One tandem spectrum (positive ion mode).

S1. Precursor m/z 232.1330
strong (>30%): 232.131 [precursor] 186.090 [C12H12NO+ (loss of C2H6O)] 159.066 158.061 [C10H8NO+ (loss of C4H10O)]
medium (5-30%): 187.095 176.069 [C10H10NO2+ (loss of C4H8)] 175.067 173.082 172.072 162.055 [C9H8NO2+ (loss of C5H10)] 160.069 146.054 132.053 120.043 [C7H6NO+]
Result: Ion C14H18NO2+, likely [M+H]+ of C14H17NO2; structure open. Estimated probability 0.77. tR 202 s.

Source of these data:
Species: Pseudomonas aeruginosa
Instrument: microTOF LC
Genotype: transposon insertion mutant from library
Extract: ethyl acetate/methanol
Strain: PA14
Dataset: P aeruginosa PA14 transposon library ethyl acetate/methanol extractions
